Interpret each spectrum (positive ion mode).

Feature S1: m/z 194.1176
strong (>30%): 135.044 [C8H7O2+ (C3H9N lost)] 194.118 [C11H16NO2+ (precursor)]
medium (5-30%): 58.066 [C3H8N+] 170.914 188.925
weak (<5%): 107.049 [C7H7O+ (C4H9NO lost)] 113.964
ID: [M]+ of C11H16NO2; a weak lead is (4-carboxyphenyl)methyl-trimethylazanium, C[N+](C)(C)Cc1ccc(C(=O)O)cc1 or something close to it. (p = 0.51). Retention 0.1 min.
Structure candidates for C11H16NO2 [M]+, most likely first: (4-carboxyphenyl)methyl-trimethylazanium, C[N+](C)(C)Cc1ccc(C(=O)O)cc1: 39%; (3-carboxyphenyl)methyl-trimethylazanium, C[N+](C)(C)Cc1cccc(C(=O)O)c1: 3%; something else: 58%

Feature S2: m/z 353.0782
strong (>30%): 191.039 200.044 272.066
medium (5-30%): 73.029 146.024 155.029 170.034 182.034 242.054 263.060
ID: Fragments with one fitting formula: 73.029 C3H5O2+. Retention 0.2 min.

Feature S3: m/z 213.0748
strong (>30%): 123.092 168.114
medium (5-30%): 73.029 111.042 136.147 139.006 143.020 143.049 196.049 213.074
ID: Composition C6H14KN4O2+; not identified further. Another ion of the same compound would help confirm this. Retention 0.2 min.

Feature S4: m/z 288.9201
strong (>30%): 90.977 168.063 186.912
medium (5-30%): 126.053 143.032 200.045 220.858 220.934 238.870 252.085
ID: Likely inorganic or metal-containing ion. This scan alone may not settle the call. (p = 0.76). Retention 0.2 min.

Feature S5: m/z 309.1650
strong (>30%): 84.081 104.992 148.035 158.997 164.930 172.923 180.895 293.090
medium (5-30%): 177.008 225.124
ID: Composition C12H25N2O7+; not identified further. This scan alone may not settle the call. Some main peaks are unassigned, so the spectrum may be mixed. Retention 0.2 min.

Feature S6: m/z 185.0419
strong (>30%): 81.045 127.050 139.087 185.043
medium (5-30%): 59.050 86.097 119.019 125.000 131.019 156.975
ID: Fragments with one fitting formula: 127.050 C5H7N2O2+, 81.045 C4H5N2+, 59.050 C3H7O+. Retention 0.2 min.

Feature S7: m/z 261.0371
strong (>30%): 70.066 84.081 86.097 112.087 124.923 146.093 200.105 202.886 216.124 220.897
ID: Fragments with one fitting formula: 112.087 C5H10N3+, 84.081 C5H10N+, 70.066 C4H8N+. Possible markers: 84.081 (lysine or pipecolate immonium), 70.066 (proline immonium). Retention 0.2 min.

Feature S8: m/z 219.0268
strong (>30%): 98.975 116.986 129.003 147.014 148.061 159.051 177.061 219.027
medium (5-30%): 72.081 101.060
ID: Unknown. Retention 0.2 min.

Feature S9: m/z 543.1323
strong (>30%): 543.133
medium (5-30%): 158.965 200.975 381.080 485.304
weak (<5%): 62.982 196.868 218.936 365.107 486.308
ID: Composition C21H28NaO15+; not identified further. This scan alone may not settle the call. Retention 0.3 min.

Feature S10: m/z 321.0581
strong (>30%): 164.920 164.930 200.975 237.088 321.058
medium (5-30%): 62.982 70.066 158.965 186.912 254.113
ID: Likely metal adduct ion. (p = 0.51). Retention 0.3 min.

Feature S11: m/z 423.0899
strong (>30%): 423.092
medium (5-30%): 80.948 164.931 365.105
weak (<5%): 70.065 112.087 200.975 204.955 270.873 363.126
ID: Likely inorganic or metal-containing ion. (p = 0.80). Retention 0.3 min.

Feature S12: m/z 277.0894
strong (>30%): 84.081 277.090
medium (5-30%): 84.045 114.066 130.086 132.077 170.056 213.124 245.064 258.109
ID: Neutral losses: CH4O to 245.064. Fragments with one fitting formula: 170.056 C6H8N3O3+, 130.086 C6H12NO2+, 114.066 C4H8N3O+, 84.081 C5H10N+, 84.045 C4H6NO+. Possible markers: 84.081 (lysine or pipecolate immonium), 84.045 (glutamate or glutamine fragment). Retention 0.3 min.

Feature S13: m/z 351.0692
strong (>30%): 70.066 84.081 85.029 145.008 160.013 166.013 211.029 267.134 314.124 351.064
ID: Fragments with one fitting formula: 85.029 C4H5O2+, 84.081 C5H10N+, 70.066 C4H8N+. Possible markers: 84.081 (lysine or pipecolate immonium), 70.066 (proline immonium). Retention 0.3 min.

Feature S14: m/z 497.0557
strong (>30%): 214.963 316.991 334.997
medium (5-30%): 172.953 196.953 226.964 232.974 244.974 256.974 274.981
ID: Likely inorganic or metal-containing ion. (p = 0.80). Retention 0.3 min.

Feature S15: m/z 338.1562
strong (>30%): 70.066 [C4H8N+] 237.087 [C11H13N2O4+] 254.114 [C11H16N3O4+ (CH8O4 lost)]
medium (5-30%): 114.055 [C5H8NO2+] 159.077 [C6H11N2O3+] 206.104 [C11H14N2O2+•] 217.020 267.098 [C12H15N2O5+ (H9NO3 lost)] 285.108 [C12H17N2O6+ (2 H2O + NH3 lost)] 303.119 [C12H19N2O7+ (H2O + NH3 lost)]
ID: Likely formula C12H23N3O8 ([M+H]+, ion C12H24N3O8+). This scan alone may not settle the call. (p = 0.87). Retention 0.3 min.
Structure candidates for C12H23N3O8 [M+H]+, most likely first: NC(=O)NCCCC(NCC(=O)C(O)C(O)C(O)CO)C(=O)O (in silico): 10%; something else: 90%

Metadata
Source: Homo sapiens
Acquired on: Q Exactive
Preparation in this study: Swabs extracted with 100% water, 50% or 90% ethanol, or 50% or 90% methanol; C18 reversed-phase UHPLC, Q Exactive, positive mode LC-MS/MS.
Swab type: S3
Extract: 50% ethanol
Material: feces
Method: C18 RP-UHPLC Q Exactive positive
Study: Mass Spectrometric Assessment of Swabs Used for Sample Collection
